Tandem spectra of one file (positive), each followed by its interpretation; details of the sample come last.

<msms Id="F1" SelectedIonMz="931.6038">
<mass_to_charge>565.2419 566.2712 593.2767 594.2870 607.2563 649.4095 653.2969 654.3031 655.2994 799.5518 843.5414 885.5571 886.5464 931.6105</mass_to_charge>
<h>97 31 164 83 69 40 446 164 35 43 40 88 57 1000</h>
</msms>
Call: Neutral losses: C2H7N to 886.5464, C2H6O to 885.5571. Retention 11.3 min.

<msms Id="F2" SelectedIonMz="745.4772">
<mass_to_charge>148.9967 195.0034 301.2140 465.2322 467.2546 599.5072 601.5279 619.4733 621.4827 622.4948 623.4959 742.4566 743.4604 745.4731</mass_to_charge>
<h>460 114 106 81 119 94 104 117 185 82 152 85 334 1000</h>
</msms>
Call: Tentative composition C41H71NaO8P+. Another ion of the same compound would help confirm this. Estimated probability 0.71. Retention 11.9 min.
Annotated peaks: 745.4731 = C41H71NaO8P+ precursor | 622.4948 = C39H67NaO4+• | 621.4827 = C39H66NaO4+ | 301.2140 = C18H30NaO2+ | 195.0034 = C3H9NaO6P+ | 148.9967 = C2H7NaO4P+

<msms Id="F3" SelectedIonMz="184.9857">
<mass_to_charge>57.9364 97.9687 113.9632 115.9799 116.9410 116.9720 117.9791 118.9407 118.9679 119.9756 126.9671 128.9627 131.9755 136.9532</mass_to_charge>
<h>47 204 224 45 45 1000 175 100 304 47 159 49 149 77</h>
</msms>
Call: Reads as inorganic or metal-containing ion. Estimated probability 0.80. Retention 13.3 min.

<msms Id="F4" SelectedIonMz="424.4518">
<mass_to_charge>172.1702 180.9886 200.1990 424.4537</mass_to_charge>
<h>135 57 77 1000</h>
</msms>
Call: Tentative composition C28H58NO+. Estimated probability 0.68. Retention 11.5 min.
Structure candidates for C28H57NO [M+H]+, most likely first: 46% N-octadecyldecanamide, CCCCCCCCCCCCCCCCCCNC(=O)CCCCCCCCC | 6% N-hexadecyldodecanamide, CCCCCCCCCCCCCCCCNC(=O)CCCCCCCCCCC | 48% something else
Annotated peaks: 424.4537 = C28H58NO+ precursor | 172.1702 = C10H22NO+

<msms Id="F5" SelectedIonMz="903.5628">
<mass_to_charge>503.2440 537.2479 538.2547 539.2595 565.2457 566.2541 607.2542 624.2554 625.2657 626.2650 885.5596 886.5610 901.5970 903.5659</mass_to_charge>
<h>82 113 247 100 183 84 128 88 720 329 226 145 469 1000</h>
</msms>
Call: Tentatively C=Cc1c(C)c2cc3nc(c4c5nc(cc6[nH]c(cc1[nH]2)c(C)c6CC)C(C)=C5C(=O)OC4(O)C(=O)OC)C(CCC(=O)OCC=C(C)CCCC(C)CCCC(C)CCCC(C)C)C3C or a related isomer (C55H74N4O7, [M+H]+). A better scan would help confirm this. Estimated probability 0.57. Retention 11.4 min.
Structure candidates for C55H74N4O7 [M+H]+, most likely first: 57% C=Cc1c(C)c2cc3nc(c4c5nc(cc6[nH]c(cc1[nH]2)c(C)c6CC)C(C)=C5C(=O)OC4(O)C(=O)OC)C(CCC(=O)OCC=C(C)CCCC(C)CCCC(C)CCCC(C)C)C3C | 43% something else
Annotated peaks: 903.5659 = C55H75N4O7+ precursor | 886.5610 = C55H74N4O6+• | 625.2657 = C35H37N4O7+ | 624.2554 = C35H36N4O7+• | 607.2542 = C35H35N4O6+ | 566.2541 = C35H36NO6+ | 565.2457 = C33H33N4O5+ | 538.2547 = C29H36N3O7+ | 537.2479 = C32H33N4O4+

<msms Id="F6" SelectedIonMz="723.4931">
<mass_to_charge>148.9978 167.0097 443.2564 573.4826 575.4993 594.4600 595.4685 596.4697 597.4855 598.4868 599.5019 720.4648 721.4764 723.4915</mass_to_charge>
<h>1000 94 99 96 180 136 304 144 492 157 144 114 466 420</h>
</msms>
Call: Tentatively CCCCCC=CCC=CCCCCCCCC(=O)OCC(COP(=O)(O)OCC)OC(=O)CCCCCCCCCCCCCCC or a related isomer (C39H73O8P, [M+Na]+). Another ion of the same compound would help confirm this. Estimated probability 0.52. Retention 11.7 min.
Annotated peaks: 723.4915 = C39H73NaO8P+ precursor | 599.5019 = C37H68NaO4+ | 575.4993 = C35H68NaO4+ | 443.2564 = C23H40O6P+ | 148.9978 = C2H7NaO4P+

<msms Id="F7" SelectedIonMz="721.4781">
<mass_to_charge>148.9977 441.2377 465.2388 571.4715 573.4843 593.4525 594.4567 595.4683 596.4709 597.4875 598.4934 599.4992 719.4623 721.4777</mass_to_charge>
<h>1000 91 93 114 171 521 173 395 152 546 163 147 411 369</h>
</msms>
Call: Likely formula C39H71O8P ([M+Na]+, ion C39H71NaO8P+). Estimated probability 0.74. Retention 11.2 min.
Structure candidates for C39H71O8P [M+Na]+, most likely first: 30% CCC=CCC=CCC=CCCCCCCCC(=O)OC(COC(=O)CCCCCCCCCCCCCCC)COP(=O)(O)OCC | 7% CCC=CCC=CCC=CCCCCCCCCCC(=O)OC(COC(=O)CCCCCCCCCCCCC)COP(=O)(O)OCC | 4% CCCC=CCC=CCCCCCCCC(=O)OC(COC(=O)CCCCCCCC=CCCCCCCCC)COP(=O)(O)OCC | 59% something else
Annotated peaks: 721.4777 = C39H71NaO8P+ precursor | 599.4992 = C37H68NaO4+ | 597.4875 = C37H66NaO4+ | 573.4843 = C35H66NaO4+ | 465.2388 = C23H39NaO6P+ | 148.9977 = C2H7NaO4P+

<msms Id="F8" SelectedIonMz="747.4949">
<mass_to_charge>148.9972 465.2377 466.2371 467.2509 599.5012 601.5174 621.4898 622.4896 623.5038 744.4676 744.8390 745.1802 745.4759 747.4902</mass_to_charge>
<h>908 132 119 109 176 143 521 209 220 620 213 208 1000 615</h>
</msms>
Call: Ion formula C41H73NaO8P+; adduct and structure open. Retention 13.0 min.

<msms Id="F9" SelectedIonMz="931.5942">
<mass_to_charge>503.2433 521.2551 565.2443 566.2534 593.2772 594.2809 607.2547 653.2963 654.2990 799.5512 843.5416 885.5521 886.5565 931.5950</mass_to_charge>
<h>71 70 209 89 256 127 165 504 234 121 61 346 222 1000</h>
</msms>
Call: Neutral losses: C2H6O to 885.5521, C5H8O4 to 799.5512. Retention 11.2 min.

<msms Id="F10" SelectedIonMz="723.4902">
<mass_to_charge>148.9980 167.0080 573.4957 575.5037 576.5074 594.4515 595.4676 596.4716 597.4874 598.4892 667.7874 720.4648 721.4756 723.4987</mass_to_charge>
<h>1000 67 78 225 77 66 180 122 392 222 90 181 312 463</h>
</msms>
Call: Tentatively CCCCCC=CCC=CCCCCCCCC(=O)OCC(COP(=O)(O)OCC)OC(=O)CCCCCCCCCCCCCCC or a related isomer (C39H73O8P, [M+Na]+). Estimated probability 0.52. Retention 11.8 min.
Structure candidates for C39H73O8P [M+Na]+, most likely first: 30% 1-palmitoyl-2-linoleoyl-glycero-3-phosphoethanol, CCCCCC=CCC=CCCCCCCCC(=O)OC(COC(=O)CCCCCCCCCCCCCCC)COP(=O)(O)OCC | 20% CCCCCC=CCC=CCCCCCCCC(=O)OCC(COP(=O)(O)OCC)OC(=O)CCCCCCCCCCCCCCC | 4% CCCCCC=CCC=CCCCCCCCC(=O)OC(COC(=O)C(C)CCCCCCCCCCCCC)COP(=O)(O)OCC | 46% something else
Annotated peaks: 723.4987 = C39H73NaO8P+ precursor | 167.0080 = C2H9NaO5P+ | 148.9980 = C2H7NaO4P+

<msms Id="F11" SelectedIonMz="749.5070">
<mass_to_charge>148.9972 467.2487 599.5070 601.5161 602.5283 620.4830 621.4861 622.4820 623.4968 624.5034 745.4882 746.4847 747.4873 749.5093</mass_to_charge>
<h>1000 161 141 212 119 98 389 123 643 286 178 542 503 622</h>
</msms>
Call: Likely formula C41H75O8P ([M+Na]+, ion C41H75NaO8P+). Retention 11.9 min.

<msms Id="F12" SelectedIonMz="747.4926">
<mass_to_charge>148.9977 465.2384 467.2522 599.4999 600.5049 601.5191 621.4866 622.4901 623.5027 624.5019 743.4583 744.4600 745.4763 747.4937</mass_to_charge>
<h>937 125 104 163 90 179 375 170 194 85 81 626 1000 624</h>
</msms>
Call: Ion formula C41H73NaO8P+; adduct and structure open. Likely class: Glycerophospholipids. Estimated probability 0.96. Retention 12.5 min.
Annotated peaks: 747.4937 = C41H73NaO8P+ precursor | 623.5027 = C39H68NaO4+ | 599.4999 = C37H68NaO4+ | 467.2522 = C23H41NaO6P+ | 148.9977 = C2H7NaO4P+

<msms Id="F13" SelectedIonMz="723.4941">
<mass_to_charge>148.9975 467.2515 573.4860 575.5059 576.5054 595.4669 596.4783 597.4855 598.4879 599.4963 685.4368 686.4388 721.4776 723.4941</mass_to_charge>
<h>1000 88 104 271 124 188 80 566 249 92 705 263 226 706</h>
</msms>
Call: Tentatively 1-palmitoyl-2-linoleoyl-glycero-3-phosphoethanol, CCCCCC=CCC=CCCCCCCCC(=O)OC(COC(=O)CCCCCCCCCCCCCCC)COP(=O)(O)OCC or a related isomer (C39H73O8P, [M+Na]+). Estimated probability 0.52. Retention 11.9 min.
Structure candidates for C39H73O8P [M+Na]+, most likely first: 52% 1-palmitoyl-2-linoleoyl-glycero-3-phosphoethanol, CCCCCC=CCC=CCCCCCCCC(=O)OC(COC(=O)CCCCCCCCCCCCCCC)COP(=O)(O)OCC | 6% CCCCCC=CCC=CCCCCCCCC(=O)OCC(COP(=O)(O)OCC)OC(=O)CCCCCCCCCCCCCCC | 42% something else
Annotated peaks: 723.4941 = C39H73NaO8P+ precursor | 575.5059 = C37H67O4+ | 467.2515 = C23H41NaO6P+ | 148.9975 = C2H7NaO4P+

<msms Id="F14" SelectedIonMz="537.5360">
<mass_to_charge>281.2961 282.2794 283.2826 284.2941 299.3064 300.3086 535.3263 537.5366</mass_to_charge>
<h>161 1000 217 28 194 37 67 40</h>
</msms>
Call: Tentatively N-[2-(hexadecanoylamino)ethyl]hexadecanamide, CCCCCCCCCCCCCCCC(=O)NCCNC(=O)CCCCCCCCCCCCCCC or a related isomer (C34H68N2O2, [M+H]+). Estimated probability 0.68. Retention 12.0 min.
Structure candidates for C34H68N2O2 [M+H]+, most likely first: 68% N-[2-(hexadecanoylamino)ethyl]hexadecanamide, CCCCCCCCCCCCCCCC(=O)NCCNC(=O)CCCCCCCCCCCCCCC | 32% something else
Annotated peaks: 537.5366 = C34H69N2O2+ precursor | 299.3064 = C18H39N2O+ | 282.2794 = C18H36NO+ | 281.2961 = C18H37N2+

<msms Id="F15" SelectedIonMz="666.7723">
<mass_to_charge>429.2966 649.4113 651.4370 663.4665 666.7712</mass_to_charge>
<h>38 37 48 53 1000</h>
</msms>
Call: Reads as inorganic or metal-containing ion. A better scan would help confirm this. Estimated probability 0.78. Retention 11.7 min.

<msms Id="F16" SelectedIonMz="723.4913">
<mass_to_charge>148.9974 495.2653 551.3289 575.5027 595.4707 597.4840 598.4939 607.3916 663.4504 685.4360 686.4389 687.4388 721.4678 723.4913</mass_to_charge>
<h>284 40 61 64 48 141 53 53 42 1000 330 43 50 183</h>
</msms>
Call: Tentative composition C39H73NaO8P+. Much of the strong signal is not assigned to this ion. Retention 11.8 min.

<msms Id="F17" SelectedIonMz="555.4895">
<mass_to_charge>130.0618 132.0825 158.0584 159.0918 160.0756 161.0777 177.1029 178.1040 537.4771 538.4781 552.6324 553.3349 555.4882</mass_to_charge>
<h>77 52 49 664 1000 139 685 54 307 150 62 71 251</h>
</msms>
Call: [M+H]+ of C36H62N2O2; probably N-[2-(5-hydroxy-1H-indol-3-yl)ethyl]hexacosanamide, CCCCCCCCCCCCCCCCCCCCCCCCCC(=O)NCCc1c[nH]c2ccc(O)cc12 or a near isomer. Likely class: Indoles and derivatives. Estimated probability 0.77. Retention 11.8 min.
Structure candidates for C36H62N2O2 [M+H]+, most likely first: 77% N-[2-(5-hydroxy-1H-indol-3-yl)ethyl]hexacosanamide, CCCCCCCCCCCCCCCCCCCCCCCCCC(=O)NCCc1c[nH]c2ccc(O)cc12 | 23% something else
Annotated peaks: 555.4882 = C36H63N2O2+ precursor | 537.4771 = C36H61N2O+ | 177.1029 = C10H13N2O+ | 160.0756 = C10H10NO+ | 159.0918 = C10H11N2+

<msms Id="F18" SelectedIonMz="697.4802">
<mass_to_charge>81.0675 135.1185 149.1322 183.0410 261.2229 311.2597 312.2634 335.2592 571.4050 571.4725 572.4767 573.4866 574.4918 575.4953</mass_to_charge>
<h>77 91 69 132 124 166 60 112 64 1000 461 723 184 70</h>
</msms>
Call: Tentatively CCC=CCC=CCC=CCCCCCCCC(=O)OC(COC(=O)CCCCCCCC=CCCCCCC)COP(=O)(O)OCC or a related isomer (C39H69O8P, [M+H]+). Estimated probability 0.53. Retention 11.3 min.
Structure candidates for C39H69O8P [M+H]+, most likely first: 25% CCC=CCC=CCC=CCCCCCCCC(=O)OC(COC(=O)CCCCCCCC=CCCCCCC)COP(=O)(O)OCC | 5% CCC=CCC=CCC=CCCCCCCCC(=O)OCC(COP(=O)(O)OCC)OC(=O)CCCCCCCC=CCCCCCC (in silico) | 70% something else
Annotated peaks: 573.4866 = C37H65O4+ | 571.4725 = C37H63O4+ | 335.2592 = C21H35O3+ | 311.2597 = C19H35O3+ | 183.0410 = C5H12O5P+ | 149.1322 = C11H17+

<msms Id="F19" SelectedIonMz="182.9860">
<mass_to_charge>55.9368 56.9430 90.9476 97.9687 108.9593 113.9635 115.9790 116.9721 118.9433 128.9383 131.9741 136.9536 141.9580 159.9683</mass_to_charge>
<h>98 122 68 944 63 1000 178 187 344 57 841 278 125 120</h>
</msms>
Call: Reads as inorganic or metal-containing ion. Estimated probability 0.80. Retention 13.4 min.

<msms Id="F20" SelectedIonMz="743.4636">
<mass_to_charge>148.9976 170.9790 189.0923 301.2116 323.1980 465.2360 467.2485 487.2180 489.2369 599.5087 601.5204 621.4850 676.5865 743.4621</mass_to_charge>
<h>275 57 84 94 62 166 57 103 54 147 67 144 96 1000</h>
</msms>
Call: Likely formula C41H69O8P ([M+Na]+, ion C41H69NaO8P+). Likely class: Glycerophospholipids. A better scan would help confirm this. Estimated probability 0.90. Retention 12.3 min.
Structure candidates for C41H69O8P [M+Na]+, most likely first: 42% CCC=CCC=CCC=CCCCCCCCC(=O)OCC(COP(=O)(O)OCC)OC(=O)CCCCCCCC=CCC=CCC=CCC | 9% CCC=CCC=CCC=CCCCCCCCCCC(=O)OC(COC(=O)CCCCCC=CCC=CCC=CCC)COP(=O)(O)OCC | 49% something else
Annotated peaks: 743.4621 = C41H69NaO8P+ precursor | 621.4850 = C39H66NaO4+ | 601.5204 = C39H69O4+ | 489.2369 = C25H39NaO6P+ | 465.2360 = C23H39NaO6P+ | 148.9976 = C2H7NaO4P+

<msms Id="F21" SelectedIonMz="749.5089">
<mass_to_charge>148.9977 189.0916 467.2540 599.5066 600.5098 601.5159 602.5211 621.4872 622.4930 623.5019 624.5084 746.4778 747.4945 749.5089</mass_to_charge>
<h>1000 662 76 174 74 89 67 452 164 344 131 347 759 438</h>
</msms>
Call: Likely formula C41H75O8P ([M+Na]+, ion C41H75NaO8P+). Estimated probability 0.96. Retention 12.4 min.
Structure candidates for C41H75O8P [M+Na]+, most likely first: 30% CCCCCC=CCC=CCCCCCCCC(=O)OC(COC(=O)CCCCCCCC=CCCCCCCCC)COP(=O)(O)OCC | 8% CCC=CCC=CCC=CCCCCCCCCCC(=O)OC(COC(=O)CCCCCCCCCCCCCCC)COP(=O)(O)OCC | 4% CCCC=CCC=CCCCCCCCC(=O)OC(COC(=O)CCCCCCCCCC=CCCCCCCCC)COP(=O)(O)OCC | 58% something else
Annotated peaks: 749.5089 = C41H75NaO8P+ precursor | 599.5066 = C39H67O4+ | 189.0916 = C12H13O2+ | 148.9977 = C2H7NaO4P+

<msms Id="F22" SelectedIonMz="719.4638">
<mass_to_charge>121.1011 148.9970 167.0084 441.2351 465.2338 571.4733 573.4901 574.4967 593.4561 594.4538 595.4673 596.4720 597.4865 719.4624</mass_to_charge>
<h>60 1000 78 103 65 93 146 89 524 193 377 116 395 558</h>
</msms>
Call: Likely formula C39H69O8P ([M+Na]+, ion C39H69NaO8P+). Estimated probability 0.92. Retention 11.3 min.
Structure candidates for C39H69O8P [M+Na]+, most likely first: 30% CCC=CCC=CCC=CCCCCCCCC(=O)OC(COC(=O)CCCCCCCC=CCCCCCC)COP(=O)(O)OCC | 4% CCC=CCC=CCC=CCCCCCCCCCC(=O)OC(COC(=O)CCCCCCCC=CCCCC)COP(=O)(O)OCC | 4% CCC=CCC=CCC=CCCCCCCCC(=O)OCC(COP(=O)(O)OCC)OC(=O)CCCCCCCC=CCCCCCC (in silico) | 62% something else
Annotated peaks: 719.4624 = C39H69NaO8P+ precursor | 597.4865 = C37H66NaO4+ | 595.4673 = C37H64NaO4+ | 573.4901 = C37H65O4+ | 571.4733 = C37H63O4+ | 167.0084 = C2H9NaO5P+ | 148.9970 = C2H7NaO4P+ | 121.1011 = C9H13+

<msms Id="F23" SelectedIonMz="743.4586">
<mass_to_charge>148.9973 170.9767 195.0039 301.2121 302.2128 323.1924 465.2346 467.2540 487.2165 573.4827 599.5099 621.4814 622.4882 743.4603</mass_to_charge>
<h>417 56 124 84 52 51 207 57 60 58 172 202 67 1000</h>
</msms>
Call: Likely formula C41H69O8P ([M+Na]+, ion C41H69NaO8P+). A better scan would help confirm this. Estimated probability 0.80. Retention 12.8 min.
Structure candidates for C41H69O8P [M+Na]+, most likely first: 37% CCC=CCC=CCC=CCCCCCCCC(=O)OCC(COP(=O)(O)OCC)OC(=O)CCCCCCCC=CCC=CCC=CCC | 8% CCC=CCC=CCC=CCCCCCCCCCC(=O)OC(COC(=O)CCCCCC=CCC=CCC=CCC)COP(=O)(O)OCC | 55% something else
Annotated peaks: 743.4603 = C41H69NaO8P+ precursor | 573.4827 = C35H66NaO4+ | 195.0039 = C3H9NaO6P+ | 148.9973 = C2H7NaO4P+

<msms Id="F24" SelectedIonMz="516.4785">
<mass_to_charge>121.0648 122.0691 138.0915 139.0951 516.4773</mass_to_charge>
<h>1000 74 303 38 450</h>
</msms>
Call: Tentatively N-[2-(4-hydroxyphenyl)ethyl]hexacosanamide, CCCCCCCCCCCCCCCCCCCCCCCCCC(=O)NCCc1ccc(O)cc1 or a related isomer (C34H61NO2, [M+H]+). Likely class: Phenols. Estimated probability 0.57. Retention 11.4 min.
Structure candidates for C34H61NO2 [M+H]+, most likely first: 57% N-[2-(4-hydroxyphenyl)ethyl]hexacosanamide, CCCCCCCCCCCCCCCCCCCCCCCCCC(=O)NCCc1ccc(O)cc1 | 43% something else
Annotated peaks: 516.4773 = C34H62NO2+ precursor | 138.0915 = C8H12NO+ | 121.0648 = C8H9O+

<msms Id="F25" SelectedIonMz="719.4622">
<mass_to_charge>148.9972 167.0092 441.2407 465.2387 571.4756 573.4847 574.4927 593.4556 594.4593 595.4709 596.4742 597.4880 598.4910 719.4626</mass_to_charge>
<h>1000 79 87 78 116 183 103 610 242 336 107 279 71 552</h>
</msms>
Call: Likely formula C39H69O8P ([M+Na]+, ion C39H69NaO8P+). Estimated probability 0.93. Retention 11.4 min.
Structure candidates for C39H69O8P [M+Na]+, most likely first: 30% CCC=CCC=CCC=CCCCCCCCC(=O)OC(COC(=O)CCCCCCCC=CCCCCCC)COP(=O)(O)OCC | 4% CCC=CCC=CCC=CCCCCCCCCCC(=O)OC(COC(=O)CCCCCCCC=CCCCC)COP(=O)(O)OCC | 4% CCC=CCC=CCC=CCCCCCCCC(=O)OCC(COP(=O)(O)OCC)OC(=O)CCCCCCCC=CCCCCCC (in silico) | 62% something else
Annotated peaks: 719.4626 = C39H69NaO8P+ precursor | 597.4880 = C37H66NaO4+ | 595.4709 = C37H64NaO4+ | 441.2407 = C23H38O6P+ | 148.9972 = C2H7NaO4P+

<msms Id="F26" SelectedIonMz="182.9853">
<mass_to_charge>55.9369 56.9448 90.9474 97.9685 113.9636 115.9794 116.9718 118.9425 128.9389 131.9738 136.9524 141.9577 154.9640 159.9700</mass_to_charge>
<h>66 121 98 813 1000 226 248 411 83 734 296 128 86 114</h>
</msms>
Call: Reads as inorganic or metal-containing ion. Estimated probability 0.80. Retention 13.5 min.

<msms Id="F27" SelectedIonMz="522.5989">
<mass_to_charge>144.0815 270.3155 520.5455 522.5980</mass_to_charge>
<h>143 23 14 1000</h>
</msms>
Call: Tentative composition C36H76N+. Retention 11.5 min.

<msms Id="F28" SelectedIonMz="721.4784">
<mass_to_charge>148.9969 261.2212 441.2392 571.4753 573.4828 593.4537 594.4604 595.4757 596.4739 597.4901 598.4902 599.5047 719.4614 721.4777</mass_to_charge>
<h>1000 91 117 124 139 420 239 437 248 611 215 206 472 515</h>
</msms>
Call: Likely formula C39H71O8P ([M+Na]+, ion C39H71NaO8P+). Estimated probability 0.74. Retention 11.2 min.
Structure candidates for C39H71O8P [M+Na]+, most likely first: 30% CCC=CCC=CCC=CCCCCCCCC(=O)OC(COC(=O)CCCCCCCCCCCCCCC)COP(=O)(O)OCC | 7% CCC=CCC=CCC=CCCCCCCCCCC(=O)OC(COC(=O)CCCCCCCCCCCCC)COP(=O)(O)OCC | 4% CCCC=CCC=CCCCCCCCC(=O)OC(COC(=O)CCCCCCCC=CCCCCCCCC)COP(=O)(O)OCC | 59% something else
Annotated peaks: 721.4777 = C39H71NaO8P+ precursor | 598.4902 = C37H67NaO4+• | 573.4828 = C35H66NaO4+ | 261.2212 = C18H29O+ | 148.9969 = C2H7NaO4P+

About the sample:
Source given for the study: food metagenome
Mass spectrometer: maXis
Study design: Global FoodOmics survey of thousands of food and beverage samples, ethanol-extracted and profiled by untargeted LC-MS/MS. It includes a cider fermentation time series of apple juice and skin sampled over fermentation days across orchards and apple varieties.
Material: food
Extract: ethanol-water
Method: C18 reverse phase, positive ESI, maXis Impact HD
Study: GFOP - Food - Plate1-26;28
Tags: Food, Global FoodOmics, GFOP, Beverage
